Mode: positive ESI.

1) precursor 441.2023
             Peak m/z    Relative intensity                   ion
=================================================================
               69.031                    35
               69.034                   135              C4H5O+
              140.034                    55            C6H6NO3+
              164.070                   220           C9H10NO2+
              176.069                    51          C10H10NO2+
              177.054                    33
              178.049                    37
              196.060                   198           C9H10NO4+
              202.085                   106          C12H12NO2+
              204.101                    98          C12H14NO2+
              220.096                   999          C12H14NO3+
              222.112                   531          C12H16NO3+
              336.147                   140        C20H20N2O3+•
              337.155                   139 C20H21N2O3+ (C4H8O3 lost)
              354.160                    44
              355.164                    63 C20H23N2O4+ (C4H6O2 lost)
              405.182                    56 C24H25N2O4+ (2 H2O lost)
              423.190                    29
Assignment: Ion formula probably C24H29N2O6+. (p = 0.75). Observed at 34.1 min.

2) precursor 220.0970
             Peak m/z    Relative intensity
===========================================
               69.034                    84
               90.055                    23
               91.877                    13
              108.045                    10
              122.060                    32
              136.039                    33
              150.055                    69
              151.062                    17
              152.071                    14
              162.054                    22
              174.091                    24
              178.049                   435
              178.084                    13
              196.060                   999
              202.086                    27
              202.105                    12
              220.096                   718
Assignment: Ion formula probably C12H14NO3+. Observed at 34.1 min.

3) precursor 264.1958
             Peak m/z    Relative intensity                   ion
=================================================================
               69.034                   131 C4H5O+ (C12H21NO lost)
               86.028                    56
               91.883                    62
              118.053                    62
              134.059                   124 C8H8NO+ (C8H18O lost)
              148.075                    68 C9H10NO+ (C7H16O lost)
              196.097                    77
              222.112                   170
              222.184                   465 C14H24NO+ (C2H2O lost)
              223.169                   127 C14H23O2+ (C2H3N lost)
              246.185                   431 C16H24NO+ (H2O lost)
              248.171                    76
              251.255                    62
              264.194                   999           precursor
Assignment: Likely formula C16H25NO2 ([M+H]+, ion C16H26NO2+). This scan alone may not settle the call. (p = 0.89). Observed at 34.1 min.
Possible structures for C16H25NO2 [M+H]+ (probability): CCCCCC(O)C=CCNc1ccc(OC)cc1: 6%; 2-(2-ethylhexylamino)-3-methylbenzoic acid, CCCCC(CC)CNc1c(C)cccc1C(=O)O: 4%; other: 90%

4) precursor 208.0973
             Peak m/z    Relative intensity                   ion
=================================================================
               71.050                    19
               91.878                    21
               93.982                    13
              120.081                   999 C8H10N+ (C3H4O3 lost)
              136.075                    31
              138.090                    36
              148.075                    33
              162.091                   145 C10H12NO+ (CH2O2 lost)
              166.086                   298 C9H12NO2+ (C2H2O lost)
              190.085                    21
              190.122                    67
Assignment: [M+H]+ of C11H13NO3; probably N-acetylphenylalanine, CC(=O)NC(Cc1ccccc1)C(=O)O or a near isomer. (p = 0.75). Observed at 34.1 min.
Possible structures for C11H13NO3 [M+H]+ (probability): N-acetylphenylalanine, CC(=O)NC(Cc1ccccc1)C(=O)O: 46%; other: 54%

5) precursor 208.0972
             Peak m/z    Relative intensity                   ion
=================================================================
               71.050                    30
               91.877                    15
              102.970                    14
              120.081                   999 C8H10N+ (C3H4O3 lost)
              131.048                    17
              136.075                    48 C8H10NO+ (C3H4O2 lost)
              138.091                    31
              148.075                    26
              162.091                   152 C10H12NO+ (CH2O2 lost)
              164.107                    16
              166.086                   276 C9H12NO2+ (C2H2O lost)
              190.122                    90
Assignment: [M+H]+ of C11H13NO3; probably N-acetylphenylalanine, CC(=O)NC(Cc1ccccc1)C(=O)O or a near isomer. Class: Carboxylic acids and derivatives. (p = 0.75). Observed at 34.1 min.
Possible structures for C11H13NO3 [M+H]+ (probability): N-acetylphenylalanine, CC(=O)NC(Cc1ccccc1)C(=O)O: 46%; other: 54%

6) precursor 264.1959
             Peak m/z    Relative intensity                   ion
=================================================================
               69.034                    67 C4H5O+ (C12H21NO lost)
               75.997                    54
               86.878                    47
              110.059                    54 C6H8NO+ (C10H18O lost)
              134.060                   251 C8H8NO+ (C8H18O lost)
              147.854                    65
              178.085                    69 C10H12NO2+ (C6H14 lost)
              196.096                   104
              222.111                   162
              222.184                   406 C14H24NO+ (C2H2O lost)
              223.168                   101 C14H23O2+ (C2H3N lost)
              246.185                   372 C16H24NO+ (H2O lost)
              264.195                   999           precursor
Assignment: Likely formula C16H25NO2 ([M+H]+, ion C16H26NO2+). This scan alone may not settle the call. (p = 0.89). Observed at 34.1 min.
Possible structures for C16H25NO2 [M+H]+ (probability): CCCCCC(O)C=CCNc1ccc(OC)cc1: 6%; 2-(2-ethylhexylamino)-3-methylbenzoic acid, CCCCC(CC)CNc1c(C)cccc1C(=O)O: 4%; other: 90%

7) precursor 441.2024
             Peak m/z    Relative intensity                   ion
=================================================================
               69.034                   138              C4H5O+
               91.878                    38
              136.039                    30
              140.034                    32
              164.070                   181           C9H10NO2+
              176.070                    72          C10H10NO2+
              177.054                    34
              178.049                    44            C9H8NO3+
              178.086                    29
              196.060                   163           C9H10NO4+
              202.086                    76          C12H12NO2+
              204.101                    70          C12H14NO2+
              220.096                   999          C12H14NO3+
              222.112                   410          C12H16NO3+
              336.146                   114        C20H20N2O3+•
              337.155                   140 C20H21N2O3+ (C4H8O3 lost)
              355.163                    65 C20H23N2O4+ (C4H6O2 lost)
              405.180                    57 C24H25N2O4+ (2 H2O lost)
Assignment: Ion formula probably C24H29N2O6+. (p = 0.75). Observed at 34.1 min.

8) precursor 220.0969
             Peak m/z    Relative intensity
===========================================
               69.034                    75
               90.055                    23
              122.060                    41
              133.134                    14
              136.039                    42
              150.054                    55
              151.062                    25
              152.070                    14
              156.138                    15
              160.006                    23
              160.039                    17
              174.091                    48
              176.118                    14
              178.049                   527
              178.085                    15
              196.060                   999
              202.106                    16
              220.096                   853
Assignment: Ion formula probably C12H14NO3+. Observed at 34.1 min.

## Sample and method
Species: Streptomyces coelicolor
Mass spectrometer: Diones UltiMate 3000
Preparation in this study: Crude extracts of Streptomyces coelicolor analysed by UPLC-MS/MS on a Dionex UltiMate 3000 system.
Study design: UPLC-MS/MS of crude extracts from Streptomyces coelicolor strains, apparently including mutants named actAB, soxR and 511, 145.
Study: Streptomyces data August 2019
